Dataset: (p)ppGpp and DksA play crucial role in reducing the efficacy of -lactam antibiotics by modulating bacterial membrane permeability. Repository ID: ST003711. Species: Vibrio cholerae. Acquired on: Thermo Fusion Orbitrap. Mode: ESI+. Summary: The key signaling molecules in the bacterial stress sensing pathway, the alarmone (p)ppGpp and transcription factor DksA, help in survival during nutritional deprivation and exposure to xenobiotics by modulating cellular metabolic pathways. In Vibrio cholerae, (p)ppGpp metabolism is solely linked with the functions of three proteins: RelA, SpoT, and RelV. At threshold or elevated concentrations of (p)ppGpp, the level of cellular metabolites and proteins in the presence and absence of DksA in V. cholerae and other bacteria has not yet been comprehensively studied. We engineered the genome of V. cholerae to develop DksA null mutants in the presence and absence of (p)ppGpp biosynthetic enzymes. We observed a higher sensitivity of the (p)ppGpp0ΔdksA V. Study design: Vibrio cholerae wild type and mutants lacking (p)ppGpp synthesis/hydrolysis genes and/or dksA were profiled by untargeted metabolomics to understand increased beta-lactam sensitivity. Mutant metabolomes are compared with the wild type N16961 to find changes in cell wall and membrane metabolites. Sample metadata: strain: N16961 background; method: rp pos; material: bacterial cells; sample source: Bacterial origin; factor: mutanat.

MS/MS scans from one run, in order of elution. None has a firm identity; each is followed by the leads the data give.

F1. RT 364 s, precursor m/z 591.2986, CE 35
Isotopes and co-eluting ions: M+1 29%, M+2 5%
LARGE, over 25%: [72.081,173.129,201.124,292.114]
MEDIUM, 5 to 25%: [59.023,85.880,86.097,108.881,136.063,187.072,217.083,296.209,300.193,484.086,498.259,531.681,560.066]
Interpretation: Low-mass fragments fit 173.129 C8H17N2O2+, 136.063 C5H6N5+, 86.097 C5H12N+, 72.081 C4H10N+. Tentative formulas, best first: C24H43N6O11+ (score 0.41, explains 71%). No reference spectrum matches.

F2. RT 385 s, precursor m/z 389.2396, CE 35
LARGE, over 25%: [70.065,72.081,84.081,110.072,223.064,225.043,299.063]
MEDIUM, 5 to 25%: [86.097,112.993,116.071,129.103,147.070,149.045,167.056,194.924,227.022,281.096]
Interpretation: Tentative composition C17H33N4O6+. The call may need more than this one scan. Some main peaks are unassigned, so the spectrum may be mixed. The spectrum may be mixed.

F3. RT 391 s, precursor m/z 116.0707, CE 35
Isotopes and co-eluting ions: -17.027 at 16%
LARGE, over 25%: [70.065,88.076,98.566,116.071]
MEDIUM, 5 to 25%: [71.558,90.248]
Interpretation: C5H10NO2+; most likely C5H9NO2 as [M+H]+. No structure assigned. A better scan would help confirm this.
Candidates, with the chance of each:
  N-Formylmorpholine, O=CN1CCOCC1 as [M+H]+, p=7%
  N-Lactoyl ethanolamine, CC(O)C(=O)NCCO as [M+H-H2O]+, p=4%
  not listed, p=89%
Peak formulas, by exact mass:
  116.071 C5H10NO2+ (precursor)
  88.076 C4H10NO+ (loss of CO)
  70.065 C4H8N+ (loss of CH2O2)

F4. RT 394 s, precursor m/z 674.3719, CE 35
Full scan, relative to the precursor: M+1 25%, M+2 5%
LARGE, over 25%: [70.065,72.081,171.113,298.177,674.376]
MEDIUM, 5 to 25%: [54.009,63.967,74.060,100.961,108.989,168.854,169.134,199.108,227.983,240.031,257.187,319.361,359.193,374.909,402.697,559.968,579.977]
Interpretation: Low-mass fragments fit 171.113 C8H15N2O2+, 169.134 C9H17N2O+, 74.060 C3H8NO+, 72.081 C4H10N+, 70.065 C4H8N+. Formula: undetermined. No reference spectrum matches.

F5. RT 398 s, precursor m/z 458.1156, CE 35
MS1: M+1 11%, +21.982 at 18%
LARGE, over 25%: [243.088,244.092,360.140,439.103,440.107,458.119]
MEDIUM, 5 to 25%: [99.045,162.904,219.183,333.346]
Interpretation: Composition C17H22N4O9P+; not identified further. The selected precursor is its M+1 isotope peak.

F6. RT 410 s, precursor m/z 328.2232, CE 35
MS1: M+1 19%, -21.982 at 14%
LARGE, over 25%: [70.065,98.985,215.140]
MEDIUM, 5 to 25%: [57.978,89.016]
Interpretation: Tentative composition C16H30N3O4+.
Candidates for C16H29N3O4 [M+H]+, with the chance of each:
  Ile-Pro-Val, CCC(C)C(N)C(=O)N1CCCC1C(=O)NC(C(=O)O)C(C)C, p=7%
  COC(=O)C(C)(C)NC(=O)C1CCCN1C(=O)C(N)CC(C)C (in silico), p=6%
  Leu-Pro-Val, CC(C)CC(N)C(=O)N1CCCC1C(=O)NC(C(=O)O)C(C)C, p=5%
  not listed, p=82%
Peak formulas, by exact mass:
  215.140 C10H19N2O3+ (loss of C6H11NO)
  70.065 C4H8N+

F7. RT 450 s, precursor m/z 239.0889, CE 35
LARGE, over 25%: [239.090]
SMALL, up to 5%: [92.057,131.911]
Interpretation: Composition C10H16NaO5+; not identified further. Another ion of the same compound would help confirm this. The spectrum may be mixed.

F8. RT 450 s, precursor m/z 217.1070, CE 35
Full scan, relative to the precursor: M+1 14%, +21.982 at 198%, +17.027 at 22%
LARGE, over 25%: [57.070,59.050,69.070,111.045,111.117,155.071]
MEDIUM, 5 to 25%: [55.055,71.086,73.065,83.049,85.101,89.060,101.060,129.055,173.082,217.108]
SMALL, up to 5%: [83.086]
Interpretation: C10H17O5+; most likely C10H16O5 as [M+H]+. No structure assigned. A better scan would help confirm this.
Candidates, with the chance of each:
  Lactone G (AA-DEG), O=C1CCCCC(=O)OCCOCCO1 as [M+H]+, p=26%
  bis(2-hydroxyethyl) hexanedioate, O=C(CCCCC(=O)OCCO)OCCO as [M+H-H2O]+, p=8%
  6-[2-(2-hydroxyethoxy)ethoxy]-6-oxohexanoic acid, O=C(O)CCCCC(=O)OCCOCCO as [M+H-H2O]+, p=3%
  not listed, p=63%
Peak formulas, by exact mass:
  217.108 C10H17O5+ (precursor)
  173.082 C8H13O4+ (loss of C2H4O)
  155.071 C8H11O3+ (loss of C2H6O2)
  129.055 C6H9O3+ (loss of C4H8O2)
  111.117 C8H15+ (loss of C2H2O5)
  111.045 C6H7O2+ (loss of C4H10O3)
  101.060 C5H9O2+ (loss of C5H8O3)
  89.060 C4H9O2+ (loss of C6H8O3)
  85.101 C6H13+ (loss of C4H4O5)
  83.086 C6H11+ (loss of C4H6O5)
  83.049 C5H7O+ (loss of C5H10O4)
  73.065 C4H9O+ (loss of C6H8O4)
  71.086 C5H11+ (loss of C5H6O5)
  69.070 C5H9+ (loss of C5H8O5)
  59.050 C3H7O+ (loss of C7H10O4)
  57.070 C4H9+ (loss of C6H8O5)
  55.055 C4H7+ (loss of C6H10O5)

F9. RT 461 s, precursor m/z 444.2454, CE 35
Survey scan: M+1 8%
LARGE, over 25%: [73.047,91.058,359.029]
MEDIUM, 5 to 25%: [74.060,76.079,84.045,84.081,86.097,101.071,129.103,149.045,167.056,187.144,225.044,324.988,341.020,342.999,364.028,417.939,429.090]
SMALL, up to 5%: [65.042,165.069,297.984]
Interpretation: Likely siloxane background ion.

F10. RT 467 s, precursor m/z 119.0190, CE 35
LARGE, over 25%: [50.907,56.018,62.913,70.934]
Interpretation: Likely inorganic or metal-containing ion. The spectrum may be mixed.

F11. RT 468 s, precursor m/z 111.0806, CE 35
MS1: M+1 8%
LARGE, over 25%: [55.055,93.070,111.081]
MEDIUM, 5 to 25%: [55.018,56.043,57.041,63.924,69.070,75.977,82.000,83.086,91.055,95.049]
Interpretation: C7H11O+; most likely C7H10O as [M+H]+. No structure assigned.
Peak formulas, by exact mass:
  111.081 C7H11O+ (precursor)
  95.049 C6H7O+ (loss of CH4)
  93.070 C7H9+ (loss of H2O)
  83.086 C6H11+ (loss of CO)
  69.070 C5H9+ (loss of C2H2O)
  55.055 C4H7+ (loss of C3H4O)
  55.018 C3H3O+ (loss of C4H8)

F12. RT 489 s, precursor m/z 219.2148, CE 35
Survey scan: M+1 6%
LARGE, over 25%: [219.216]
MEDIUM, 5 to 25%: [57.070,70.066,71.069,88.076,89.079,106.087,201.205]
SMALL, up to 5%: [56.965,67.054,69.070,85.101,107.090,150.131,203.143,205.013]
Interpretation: [M+H]+ of C12H27NO2; best candidate, uncertain: 2-[2-hydroxyethyl(octyl)amino]ethanol, CCCCCCCCN(CCO)CCO. Class: Organonitrogen compounds. The selected precursor is its M+1 isotope peak.

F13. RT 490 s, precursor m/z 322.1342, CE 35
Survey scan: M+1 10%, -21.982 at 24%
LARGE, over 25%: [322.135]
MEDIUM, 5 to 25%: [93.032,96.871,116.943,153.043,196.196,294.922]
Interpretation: Tentative composition C15H22NaO6+. The selected precursor is its M+1 isotope peak.

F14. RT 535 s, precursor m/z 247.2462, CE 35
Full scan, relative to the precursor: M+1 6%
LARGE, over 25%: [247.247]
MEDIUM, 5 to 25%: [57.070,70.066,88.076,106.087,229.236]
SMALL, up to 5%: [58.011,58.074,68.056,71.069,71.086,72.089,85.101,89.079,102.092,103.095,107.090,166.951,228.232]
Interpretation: C14H32NO2+; most likely C14H31NO2 as [M+H]+. No structure assigned. The selected precursor is its M+1 isotope peak.

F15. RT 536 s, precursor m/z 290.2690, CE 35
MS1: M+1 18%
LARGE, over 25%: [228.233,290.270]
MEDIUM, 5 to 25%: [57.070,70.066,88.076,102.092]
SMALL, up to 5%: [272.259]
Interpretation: [M+H]+ of C16H35NO3; a weak lead is 2-[decyl-[2-(2-hydroxyethoxy)ethyl]amino]ethanol, CCCCCCCCCCN(CCO)CCOCCO or something close to it. Class: Organonitrogen compounds.
Candidates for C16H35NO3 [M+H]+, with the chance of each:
  2-[decyl-[2-(2-hydroxyethoxy)ethyl]amino]ethanol, CCCCCCCCCCN(CCO)CCOCCO, p=69%
  not listed, p=31%
Peak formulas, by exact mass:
  290.270 C16H36NO3+ (precursor)
  272.259 C16H34NO2+ (loss of H2O)
  228.233 C14H30NO+ (loss of C2H6O2)
  102.092 C5H12NO+ (loss of C11H24O2)
  88.076 C4H10NO+
  70.066 C4H8N+
  57.070 C4H9+

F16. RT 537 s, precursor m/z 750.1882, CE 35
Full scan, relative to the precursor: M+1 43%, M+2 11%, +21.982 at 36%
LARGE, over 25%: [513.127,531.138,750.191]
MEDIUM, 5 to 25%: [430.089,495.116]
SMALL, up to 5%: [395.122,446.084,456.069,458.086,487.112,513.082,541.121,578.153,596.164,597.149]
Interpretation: Formula: undetermined. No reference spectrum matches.

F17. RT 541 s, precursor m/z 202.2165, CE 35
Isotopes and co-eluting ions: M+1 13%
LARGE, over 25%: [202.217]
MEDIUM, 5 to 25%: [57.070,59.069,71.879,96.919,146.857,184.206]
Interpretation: Tentative composition C12H28NO+.

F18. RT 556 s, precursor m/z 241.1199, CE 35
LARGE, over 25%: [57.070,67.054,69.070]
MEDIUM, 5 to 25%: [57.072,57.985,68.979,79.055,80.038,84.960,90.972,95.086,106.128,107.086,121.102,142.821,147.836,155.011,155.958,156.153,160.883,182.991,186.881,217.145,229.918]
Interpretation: Low-mass fragments fit 121.102 C9H13+, 107.086 C8H11+, 95.086 C7H11+, 79.055 C6H7+, 69.070 C5H9+, 67.054 C5H7+, 57.070 C4H9+. Formula: undetermined. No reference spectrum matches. The spectrum may be mixed.

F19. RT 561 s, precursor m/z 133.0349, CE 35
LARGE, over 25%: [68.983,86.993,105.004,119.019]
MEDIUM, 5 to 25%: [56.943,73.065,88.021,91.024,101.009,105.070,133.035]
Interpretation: Likely magnesium adduct ion: MgC3H9O4+. The spectrum may be mixed.
